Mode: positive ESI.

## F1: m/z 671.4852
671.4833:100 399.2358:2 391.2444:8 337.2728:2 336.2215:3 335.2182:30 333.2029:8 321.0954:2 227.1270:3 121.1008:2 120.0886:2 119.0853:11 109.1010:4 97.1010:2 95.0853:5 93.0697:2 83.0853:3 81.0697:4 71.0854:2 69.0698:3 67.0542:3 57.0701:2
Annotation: Tentative composition C39H68NaO7+. tR 9.5 min.
Peak formulas, by exact mass: 57.0701 C4H9+; 67.0542 C5H7+; 69.0698 C5H9+; 71.0854 C5H11+; 81.0697 C6H9+; 83.0853 C6H11+; 93.0697 C7H9+; 95.0853 C7H11+; 97.1010 C7H13+; 109.1010 C8H13+; 119.0853 C9H11+; 227.1270 C12H19O4+; 333.2029 C18H30NaO4+; 335.2182 C18H32NaO4+; 337.2728 C21H37O3+; 391.2444 C21H36NaO5+; 671.4833 C39H68NaO7+ (precursor)

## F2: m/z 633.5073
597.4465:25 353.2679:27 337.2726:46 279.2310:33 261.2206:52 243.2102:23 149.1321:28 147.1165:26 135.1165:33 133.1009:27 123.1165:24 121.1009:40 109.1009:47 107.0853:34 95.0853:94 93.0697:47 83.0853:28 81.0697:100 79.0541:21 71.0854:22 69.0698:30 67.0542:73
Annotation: Tentative composition C39H69O6+. tR 9.5 min.
Peak formulas, by exact mass: 67.0542 C5H7+; 69.0698 C5H9+; 71.0854 C5H11+; 79.0541 C6H7+; 81.0697 C6H9+; 83.0853 C6H11+; 93.0697 C7H9+; 95.0853 C7H11+; 107.0853 C8H11+; 109.1009 C8H13+; 123.1165 C9H15+; 133.1009 C10H13+; 135.1165 C10H15+; 147.1165 C11H15+; 149.1321 C11H17+; 243.2102 C18H27+; 261.2206 C18H29O+; 279.2310 C18H31O2+; 337.2726 C21H37O3+; 353.2679 C21H37O4+

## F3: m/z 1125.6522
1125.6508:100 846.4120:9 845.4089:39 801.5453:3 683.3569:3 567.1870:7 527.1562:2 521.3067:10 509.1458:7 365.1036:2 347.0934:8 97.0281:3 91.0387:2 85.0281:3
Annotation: Low-mass fragments fit 97.0281 C5H5O2+, 91.0387 C3H7O3+, 85.0281 C4H5O2+. No confident formula. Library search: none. tR 9.3 min.

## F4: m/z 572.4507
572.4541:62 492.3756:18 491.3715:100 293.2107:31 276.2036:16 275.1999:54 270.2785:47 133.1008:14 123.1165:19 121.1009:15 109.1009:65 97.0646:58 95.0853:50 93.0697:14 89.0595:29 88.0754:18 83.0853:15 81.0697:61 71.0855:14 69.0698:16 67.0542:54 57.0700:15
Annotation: Tentative composition C32H62NO7+. tR 9.3 min.
Peak formulas, by exact mass: 57.0700 C4H9+; 67.0542 C5H7+; 69.0698 C5H9+; 71.0855 C5H11+; 81.0697 C6H9+; 83.0853 C6H11+; 93.0697 C7H9+; 95.0853 C7H11+; 97.0646 C6H9O+; 109.1009 C8H13+; 123.1165 C9H15+; 133.1008 C10H13+; 270.2785 C17H36NO+; 275.1999 C18H27O2+; 293.2107 C18H29O3+; 491.3715 C30H51O5+ loss of C2H11NO2; 572.4541 C32H62NO7+ (precursor)

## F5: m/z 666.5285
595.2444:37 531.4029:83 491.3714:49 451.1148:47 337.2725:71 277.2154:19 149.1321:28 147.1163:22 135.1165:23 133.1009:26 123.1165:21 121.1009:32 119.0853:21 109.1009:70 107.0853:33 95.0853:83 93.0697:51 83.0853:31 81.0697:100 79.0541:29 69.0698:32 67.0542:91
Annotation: Tentative composition C39H72NO7+. tR 9.5 min.
Peak formulas, by exact mass: 67.0542 C5H7+; 69.0698 C5H9+; 79.0541 C6H7+; 81.0697 C6H9+; 83.0853 C6H11+; 93.0697 C7H9+; 95.0853 C7H11+; 107.0853 C8H11+; 109.1009 C8H13+; 119.0853 C9H11+; 123.1165 C9H15+; 133.1009 C10H13+; 135.1165 C10H15+; 147.1163 C11H15+; 149.1321 C11H17+; 277.2154 C18H29O2+; 337.2725 C21H37O3+; 491.3714 C30H51O5+

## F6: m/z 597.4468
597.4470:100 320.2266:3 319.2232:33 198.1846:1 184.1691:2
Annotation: Tentative composition C36H62NaO5+. tR 9.3 min.
Peak formulas, by exact mass: 319.2232 C18H32NaO3+; 597.4470 C36H62NaO5+ (precursor)
Structure candidates for C36H62O5 [M+Na]+, most likely first: CCC=CCC=CCC(O)CCCCCCCCC(=O)OC(CC=CCC=CCC)CCCCCCCCC(=O)O 10%; CCC=CCCC(O)CC=CCCCCCCCC(=O)OC(CC=CCCCCCCCC(=O)O)CCC=CCC 5%; none of these 85%

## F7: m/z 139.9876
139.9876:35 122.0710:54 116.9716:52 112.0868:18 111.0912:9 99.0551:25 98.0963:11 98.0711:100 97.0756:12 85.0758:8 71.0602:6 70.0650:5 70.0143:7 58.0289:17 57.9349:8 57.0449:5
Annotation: No confident formula. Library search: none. tR 9.6 min.

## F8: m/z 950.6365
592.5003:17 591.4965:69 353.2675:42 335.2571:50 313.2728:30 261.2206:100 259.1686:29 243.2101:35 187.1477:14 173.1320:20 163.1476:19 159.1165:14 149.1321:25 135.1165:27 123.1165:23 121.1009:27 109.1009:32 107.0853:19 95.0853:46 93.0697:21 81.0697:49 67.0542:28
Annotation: Low-mass fragments fit 173.1320 C13H17+, 163.1476 C12H19+, 159.1165 C12H15+, 149.1321 C11H17+, 135.1165 C10H15+, 123.1165 C9H15+, 109.1009 C8H13+, 107.0853 C8H11+, 95.0853 C7H11+, 93.0697 C7H9+, 81.0697 C6H9+, 67.0542 C5H7+. No confident formula. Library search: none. tR 9.4 min.

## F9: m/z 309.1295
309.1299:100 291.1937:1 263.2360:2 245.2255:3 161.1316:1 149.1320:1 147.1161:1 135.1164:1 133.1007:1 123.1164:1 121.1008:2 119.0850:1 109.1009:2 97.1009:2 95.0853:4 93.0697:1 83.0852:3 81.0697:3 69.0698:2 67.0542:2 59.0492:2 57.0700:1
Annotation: Likely formula C14H22O6 ([M+Na]+, ion C14H22NaO6+). tR 9.3 min.
Peak formulas, by exact mass: 57.0700 C4H9+; 59.0492 C3H7O+; 67.0542 C5H7+; 69.0698 C5H9+; 81.0697 C6H9+; 83.0852 C6H11+; 93.0697 C7H9+; 95.0853 C7H11+; 97.1009 C7H13+; 109.1009 C8H13+; 119.0850 C9H11+; 123.1164 C9H15+; 133.1007 C10H13+; 135.1164 C10H15+; 147.1161 C11H15+; 149.1320 C11H17+; 161.1316 C12H17+; 309.1299 C14H22NaO6+ (precursor)

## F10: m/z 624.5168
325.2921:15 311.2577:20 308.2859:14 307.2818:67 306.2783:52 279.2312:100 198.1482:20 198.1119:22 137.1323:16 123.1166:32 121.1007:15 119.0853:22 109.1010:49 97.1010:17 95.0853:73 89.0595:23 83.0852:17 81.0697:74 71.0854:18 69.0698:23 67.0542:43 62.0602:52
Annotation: Low-mass fragments fit 137.1323 C10H17+, 123.1166 C9H15+, 119.0853 C9H11+, 109.1010 C8H13+, 97.1010 C7H13+, 95.0853 C7H11+, 89.0595 C4H9O2+, 83.0852 C6H11+, 81.0697 C6H9+, 71.0854 C5H11+, 69.0698 C5H9+, 67.0542 C5H7+, 62.0602 C2H8NO+. Commonly read as 89.0595 (polyethylene glycol unit), though other structures fit. No confident formula. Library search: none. tR 9.5 min.

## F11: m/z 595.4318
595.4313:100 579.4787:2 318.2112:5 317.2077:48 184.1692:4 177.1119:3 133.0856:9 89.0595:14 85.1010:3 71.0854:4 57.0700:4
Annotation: Likely formula C36H60O5 ([M+Na]+, ion C36H60NaO5+). This scan alone may not settle the call. tR 9.5 min.
Peak formulas, by exact mass: 57.0700 C4H9+; 71.0854 C5H11+; 85.1010 C6H13+; 317.2077 C18H30NaO3+; 595.4313 C36H60NaO5+ (precursor)

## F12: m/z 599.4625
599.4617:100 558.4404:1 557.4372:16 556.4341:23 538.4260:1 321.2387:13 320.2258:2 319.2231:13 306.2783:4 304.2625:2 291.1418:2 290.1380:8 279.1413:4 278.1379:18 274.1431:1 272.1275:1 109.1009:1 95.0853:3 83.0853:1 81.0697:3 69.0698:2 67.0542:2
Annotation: Tentative composition C36H64NaO5+. This scan alone may not settle the call. tR 9.6 min.

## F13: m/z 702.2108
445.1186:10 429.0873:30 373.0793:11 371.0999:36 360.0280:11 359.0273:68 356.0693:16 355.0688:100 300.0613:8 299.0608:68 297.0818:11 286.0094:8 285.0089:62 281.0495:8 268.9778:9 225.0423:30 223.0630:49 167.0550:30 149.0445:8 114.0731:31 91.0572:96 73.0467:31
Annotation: Likely siloxane background ion. tR 9.5 min.

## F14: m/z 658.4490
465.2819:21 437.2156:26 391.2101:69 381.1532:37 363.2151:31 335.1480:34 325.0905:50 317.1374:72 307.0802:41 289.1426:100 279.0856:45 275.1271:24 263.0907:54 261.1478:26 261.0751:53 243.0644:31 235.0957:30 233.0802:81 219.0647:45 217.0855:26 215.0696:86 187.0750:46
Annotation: No confident formula. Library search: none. tR 9.3 min.

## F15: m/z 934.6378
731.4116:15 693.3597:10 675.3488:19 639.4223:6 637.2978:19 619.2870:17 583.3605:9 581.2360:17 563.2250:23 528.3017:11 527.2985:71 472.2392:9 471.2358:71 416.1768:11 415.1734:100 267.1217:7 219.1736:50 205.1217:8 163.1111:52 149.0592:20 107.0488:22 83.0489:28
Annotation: Likely CC(C)(C)c1cc(CCC(=O)OCC(CO)(COC(=O)CCc2cc(C(C)(C)C)c(O)c(C(C)(C)C)c2)COC(=O)CCc2cc(C(C)(C)C)c(O)c(C(C)(C)C)c2)cc(C(C)(C)C)c1O (C56H84O10, [M+NH4]+). tR 9.6 min.
Peak formulas, by exact mass: 83.0489 C5H7O+; 107.0488 C7H7O+ hydroxybenzyl; 149.0592 C9H9O2+; 163.1111 C11H15O+; 205.1217 C13H17O2+; 219.1736 C15H23O+ from *Cc1cc(C(C)(C)C)c(O)c(C(C)(C)C)c1; 267.1217 C14H19O5+; 415.1734 C23H27O7+; 471.2358 C27H35O7+; 527.2985 C31H43O7+; 581.2360 C32H37O10+; 583.3605 C35H51O7+; 637.2978 C36H45O10+; 639.4223 C39H59O7+; 693.3597 C40H53O10+
Structure candidates for C56H84O10 [M+NH4]+, most likely first: CC(C)(C)c1cc(CCC(=O)OCC(CO)(COC(=O)CCc2cc(C(C)(C)C)c(O)c(C(C)(C)C)c2)COC(=O)CCc2cc(C(C)(C)C)c(O)c(C(C)(C)C)c2)cc(C(C)(C)C)c1O 75%; none of these 25%

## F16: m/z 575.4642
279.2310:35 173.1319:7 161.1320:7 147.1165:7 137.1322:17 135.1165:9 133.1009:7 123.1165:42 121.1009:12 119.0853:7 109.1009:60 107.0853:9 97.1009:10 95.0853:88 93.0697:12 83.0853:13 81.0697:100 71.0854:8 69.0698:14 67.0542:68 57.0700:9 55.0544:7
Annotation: Tentative composition C36H63O5+. tR 9.2 min.
Peak formulas, by exact mass: 55.0544 C4H7+; 57.0700 C4H9+; 67.0542 C5H7+; 69.0698 C5H9+; 71.0854 C5H11+; 81.0697 C6H9+; 83.0853 C6H11+; 93.0697 C7H9+; 95.0853 C7H11+; 97.1009 C7H13+; 107.0853 C8H11+; 109.1009 C8H13+; 119.0853 C9H11+; 123.1165 C9H15+; 133.1009 C10H13+; 135.1165 C10H15+; 137.1322 C10H17+; 147.1165 C11H15+; 161.1320 C12H17+; 173.1319 C13H17+; 279.2310 C18H31O2+

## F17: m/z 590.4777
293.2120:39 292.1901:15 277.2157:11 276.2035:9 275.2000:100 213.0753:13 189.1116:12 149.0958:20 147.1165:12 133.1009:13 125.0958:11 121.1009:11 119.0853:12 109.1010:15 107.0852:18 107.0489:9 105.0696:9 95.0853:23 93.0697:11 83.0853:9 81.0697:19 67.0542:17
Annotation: Tentative composition C36H64NO5+. This scan alone may not settle the call. tR 9.6 min.
Peak formulas, by exact mass: 67.0542 C5H7+; 81.0697 C6H9+; 83.0853 C6H11+; 93.0697 C7H9+; 95.0853 C7H11+; 105.0696 C8H9+; 107.0489 C7H7O+; 107.0852 C8H11+; 109.1010 C8H13+; 119.0853 C9H11+; 125.0958 C8H13O+; 133.1009 C10H13+; 147.1165 C11H15+; 149.0958 C10H13O+; 189.1116 C9H17O4+; 213.0753 C10H13O5+; 275.2000 C18H27O2+; 277.2157 C18H29O2+; 292.1901 C17H26NO3+

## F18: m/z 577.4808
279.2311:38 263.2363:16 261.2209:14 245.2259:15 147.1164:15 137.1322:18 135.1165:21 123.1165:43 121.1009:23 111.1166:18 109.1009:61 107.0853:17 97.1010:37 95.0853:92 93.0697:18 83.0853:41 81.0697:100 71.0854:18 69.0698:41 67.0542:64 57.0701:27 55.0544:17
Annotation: Tentative composition C36H65O5+. Likely class: Glycerolipids. This scan alone may not settle the call. tR 9.6 min.
Peak formulas, by exact mass: 55.0544 C4H7+; 57.0701 C4H9+; 67.0542 C5H7+; 69.0698 C5H9+; 71.0854 C5H11+; 81.0697 C6H9+; 83.0853 C6H11+; 93.0697 C7H9+; 95.0853 C7H11+; 97.1010 C7H13+; 107.0853 C8H11+; 109.1009 C8H13+; 111.1166 C8H15+; 123.1165 C9H15+; 135.1165 C10H15+; 137.1322 C10H17+; 147.1164 C11H15+; 245.2259 C18H29+; 261.2209 C18H29O+; 263.2363 C18H31O+; 279.2311 C18H31O2+

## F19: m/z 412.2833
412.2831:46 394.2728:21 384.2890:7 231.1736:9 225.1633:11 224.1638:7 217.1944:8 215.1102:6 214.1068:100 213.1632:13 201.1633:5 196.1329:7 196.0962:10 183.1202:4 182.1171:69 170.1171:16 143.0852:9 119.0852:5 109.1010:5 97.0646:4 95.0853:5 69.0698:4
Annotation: Ion formula C26H38NO3+; adduct and structure open. Likely class: Prenol lipids. tR 9.4 min.
Peak formulas, by exact mass: 69.0698 C5H9+; 95.0853 C7H11+; 97.0646 C6H9O+; 109.1010 C8H13+; 119.0852 C9H11+; 143.0852 C11H11+; 170.1171 C9H16NO2+; 182.1171 C10H16NO2+; 196.0962 C10H14NO3+; 196.1329 C11H18NO2+; 201.1633 C15H21+; 213.1632 C16H21+; 217.1944 C16H25+; 224.1638 C13H22NO2+; 225.1633 C17H21+; 231.1736 C16H23O+; 384.2890 C25H38NO2+ loss of CO; 394.2728 C26H36NO2+ loss of H2O; 412.2831 C26H38NO3+ (precursor)

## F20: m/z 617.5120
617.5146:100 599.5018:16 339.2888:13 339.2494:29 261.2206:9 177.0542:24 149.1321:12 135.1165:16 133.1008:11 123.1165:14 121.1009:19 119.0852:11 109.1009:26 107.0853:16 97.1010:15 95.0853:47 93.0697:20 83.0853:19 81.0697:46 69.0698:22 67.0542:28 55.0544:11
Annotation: Tentative composition C39H69O5+. tR 9.3 min.
Peak formulas, by exact mass: 55.0544 C4H7+; 67.0542 C5H7+; 69.0698 C5H9+; 81.0697 C6H9+; 83.0853 C6H11+; 93.0697 C7H9+; 95.0853 C7H11+; 97.1010 C7H13+; 107.0853 C8H11+; 109.1009 C8H13+; 119.0852 C9H11+; 123.1165 C9H15+; 133.1008 C10H13+; 135.1165 C10H15+; 149.1321 C11H17+; 177.0542 C10H9O3+; 261.2206 C18H29O+; 339.2888 C21H39O3+; 599.5018 C39H67O4+ loss of H2O; 617.5146 C39H69O5+ (precursor)

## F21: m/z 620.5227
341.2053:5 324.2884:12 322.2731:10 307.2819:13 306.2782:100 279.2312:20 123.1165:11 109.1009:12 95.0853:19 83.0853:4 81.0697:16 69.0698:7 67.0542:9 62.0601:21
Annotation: Tentative composition C38H70NO5+. tR 9.3 min.
Peak formulas, by exact mass: 62.0601 C2H8NO+; 67.0542 C5H7+; 69.0698 C5H9+; 81.0697 C6H9+; 83.0853 C6H11+; 95.0853 C7H11+; 109.1009 C8H13+; 123.1165 C9H15+; 279.2312 C18H31O2+; 306.2782 C20H36NO+; 322.2731 C20H36NO2+; 324.2884 C20H38NO2+

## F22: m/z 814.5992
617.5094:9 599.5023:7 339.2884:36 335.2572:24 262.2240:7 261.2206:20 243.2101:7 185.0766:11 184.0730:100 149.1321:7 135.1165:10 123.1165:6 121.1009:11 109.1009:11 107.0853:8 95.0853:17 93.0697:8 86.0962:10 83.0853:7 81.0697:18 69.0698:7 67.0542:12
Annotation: Low-mass fragments fit 149.1321 C11H17+, 135.1165 C10H15+, 123.1165 C9H15+, 109.1009 C8H13+, 107.0853 C8H11+, 95.0853 C7H11+, 93.0697 C7H9+, 86.0962 C5H12N+, 83.0853 C6H11+, 81.0697 C6H9+, 69.0698 C5H9+, 67.0542 C5H7+. No confident formula. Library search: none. tR 9.5 min.

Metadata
Source: Alternaria
Acquired on: Q Exactive
Preparation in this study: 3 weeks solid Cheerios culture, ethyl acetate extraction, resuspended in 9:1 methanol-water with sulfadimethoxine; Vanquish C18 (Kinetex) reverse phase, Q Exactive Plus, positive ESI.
Extract: ethyl acetate
Method: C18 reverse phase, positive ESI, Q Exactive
Time: 3 weeks
Material: fungal culture extract
Study: Chemical and Genetic Fungal Diversity
MassIVE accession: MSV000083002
